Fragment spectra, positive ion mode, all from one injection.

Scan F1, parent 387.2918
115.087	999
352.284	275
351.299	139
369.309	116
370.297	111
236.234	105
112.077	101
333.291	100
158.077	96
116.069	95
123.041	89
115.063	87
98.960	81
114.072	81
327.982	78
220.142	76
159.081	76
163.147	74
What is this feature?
Small ions: 116.069 C5H10NO2+, 115.087 C5H11N2O+. Observed at 577 s.

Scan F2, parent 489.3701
444.350	999	C28H46NO3+ (CH3NO lost)
445.354	246
446.344	116
426.341	110	C28H44NO2+ (CH5NO2 lost)
159.051	83
353.193	72
278.187	70
221.090	68	C11H13N2O3+
95.086	66	C7H11+
182.076	65
130.070	64
473.385	64
225.098	63
460.127	62
209.115	62	C12H17O3+
288.072	62
446.226	59
285.123	59
Identity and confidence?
Ion formula probably C29H49N2O4+. (p = 0.55). Observed at 579 s.

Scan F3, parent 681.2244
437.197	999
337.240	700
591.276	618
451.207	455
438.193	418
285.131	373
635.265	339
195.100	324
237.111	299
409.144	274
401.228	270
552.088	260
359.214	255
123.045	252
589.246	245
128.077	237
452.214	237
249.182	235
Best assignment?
Formula candidates: C32H43O12P2+ (87% of fragment height). Observed at 647 s.

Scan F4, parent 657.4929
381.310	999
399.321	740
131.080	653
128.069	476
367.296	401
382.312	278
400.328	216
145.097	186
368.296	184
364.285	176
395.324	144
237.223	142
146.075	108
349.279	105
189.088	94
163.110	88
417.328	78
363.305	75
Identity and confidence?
Small ions: 131.080 C5H11N2O2+. Observed at 669 s.

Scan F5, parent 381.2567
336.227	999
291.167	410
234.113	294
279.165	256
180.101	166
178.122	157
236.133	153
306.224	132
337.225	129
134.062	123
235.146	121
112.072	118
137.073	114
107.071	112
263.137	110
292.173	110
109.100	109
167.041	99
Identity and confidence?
Neutral losses: C2H5NO2 to 306.224. Formula candidates: C21H37N2O2S+ (77% of fragment height). Observed at 705 s.

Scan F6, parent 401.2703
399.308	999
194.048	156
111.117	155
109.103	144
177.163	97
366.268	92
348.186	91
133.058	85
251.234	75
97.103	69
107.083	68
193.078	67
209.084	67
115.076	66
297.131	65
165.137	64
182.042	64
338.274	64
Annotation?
Small ions: 111.117 C8H15+, 97.103 C7H13+. Observed at 717 s.

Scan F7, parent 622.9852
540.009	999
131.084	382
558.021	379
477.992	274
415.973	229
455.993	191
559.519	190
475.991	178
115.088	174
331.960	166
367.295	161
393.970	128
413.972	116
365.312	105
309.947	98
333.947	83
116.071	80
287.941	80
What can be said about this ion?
Small ions: 116.071 C5H10NO2+, 115.088 C5H11N2O+. Observed at 752 s.

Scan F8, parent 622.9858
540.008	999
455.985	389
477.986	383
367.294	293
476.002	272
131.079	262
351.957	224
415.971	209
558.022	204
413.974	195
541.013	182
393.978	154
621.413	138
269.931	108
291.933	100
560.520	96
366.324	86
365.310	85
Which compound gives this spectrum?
Unknown. Observed at 753 s.

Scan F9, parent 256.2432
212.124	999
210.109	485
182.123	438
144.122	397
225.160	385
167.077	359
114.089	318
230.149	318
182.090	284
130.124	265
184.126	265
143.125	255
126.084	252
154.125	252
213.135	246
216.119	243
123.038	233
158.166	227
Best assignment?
Not annotated. Observed at 760 s.

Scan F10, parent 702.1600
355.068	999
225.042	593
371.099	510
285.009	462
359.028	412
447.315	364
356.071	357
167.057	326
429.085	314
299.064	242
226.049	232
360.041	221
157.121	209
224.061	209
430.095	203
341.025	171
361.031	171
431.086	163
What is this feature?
Reads as siloxane background ion. This scan alone may not settle the call. (p = 0.93). Observed at 769 s.

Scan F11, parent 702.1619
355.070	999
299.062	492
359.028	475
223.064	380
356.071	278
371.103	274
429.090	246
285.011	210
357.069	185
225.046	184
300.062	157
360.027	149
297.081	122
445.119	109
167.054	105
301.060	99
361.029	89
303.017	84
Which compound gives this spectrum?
Reads as siloxane background ion. (p = 0.95). Observed at 771 s.

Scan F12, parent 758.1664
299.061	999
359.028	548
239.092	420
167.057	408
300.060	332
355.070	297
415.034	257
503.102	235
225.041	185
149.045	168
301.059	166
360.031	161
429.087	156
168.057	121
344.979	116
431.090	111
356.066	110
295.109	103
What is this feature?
Reads as siloxane background ion. (p = 0.95). Observed at 788 s.

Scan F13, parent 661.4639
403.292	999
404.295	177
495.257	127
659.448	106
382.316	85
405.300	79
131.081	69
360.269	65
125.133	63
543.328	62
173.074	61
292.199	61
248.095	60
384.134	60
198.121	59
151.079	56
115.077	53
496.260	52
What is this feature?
Small ions: 125.133 C9H17+, 115.077 C6H11O2+. Observed at 789 s.

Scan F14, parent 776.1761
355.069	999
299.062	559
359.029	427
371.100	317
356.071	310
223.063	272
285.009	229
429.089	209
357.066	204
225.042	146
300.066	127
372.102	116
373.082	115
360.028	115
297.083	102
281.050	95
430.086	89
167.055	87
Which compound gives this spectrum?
Reads as siloxane background ion. (p = 0.95). Observed at 804 s.

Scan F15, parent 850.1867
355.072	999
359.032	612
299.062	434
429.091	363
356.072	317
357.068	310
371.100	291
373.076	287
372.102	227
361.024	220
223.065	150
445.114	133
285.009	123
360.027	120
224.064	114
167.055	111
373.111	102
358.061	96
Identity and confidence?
Reads as siloxane background ion. (p = 0.95). Observed at 809 s.

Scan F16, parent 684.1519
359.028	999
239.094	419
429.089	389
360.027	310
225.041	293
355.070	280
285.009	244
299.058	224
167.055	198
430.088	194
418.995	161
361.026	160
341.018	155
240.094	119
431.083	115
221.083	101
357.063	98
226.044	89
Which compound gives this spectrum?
Reads as siloxane background ion. (p = 0.95). Observed at 820 s.

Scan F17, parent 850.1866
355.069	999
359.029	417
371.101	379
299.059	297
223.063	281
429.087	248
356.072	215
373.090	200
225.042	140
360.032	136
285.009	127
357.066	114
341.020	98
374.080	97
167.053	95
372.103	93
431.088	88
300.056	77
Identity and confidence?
Reads as siloxane background ion. (p = 0.95). Observed at 840 s.

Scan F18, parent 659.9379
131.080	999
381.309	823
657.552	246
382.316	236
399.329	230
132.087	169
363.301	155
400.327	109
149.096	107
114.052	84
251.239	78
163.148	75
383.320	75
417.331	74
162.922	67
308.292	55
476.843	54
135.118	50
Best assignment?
Small ions: 135.118 C10H15+, 131.080 C5H11N2O2+. Observed at 878 s.

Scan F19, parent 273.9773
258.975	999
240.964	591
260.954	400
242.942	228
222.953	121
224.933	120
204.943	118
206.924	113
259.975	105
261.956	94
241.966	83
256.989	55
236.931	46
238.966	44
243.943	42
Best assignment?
Reads as inorganic or metal-containing ion. (p = 0.80). Observed at 1081 s.

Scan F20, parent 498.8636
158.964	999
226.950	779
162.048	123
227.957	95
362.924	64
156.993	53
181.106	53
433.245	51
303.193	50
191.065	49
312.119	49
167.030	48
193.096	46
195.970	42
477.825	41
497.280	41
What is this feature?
Likely salt cluster ion: C6H12O10Cl2PNa5K+. (p = 0.59). Observed at 1212 s.

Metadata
Study organism: Colostethus panamansis
MS platform: maXis
Medium: R2A broth
Setting: dorsal skin
Extract: ethyl acetate
Project: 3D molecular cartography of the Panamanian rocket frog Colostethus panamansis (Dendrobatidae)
Tags: Colostethus panamansis, 3D molecular cartography, skin-associated bacteria
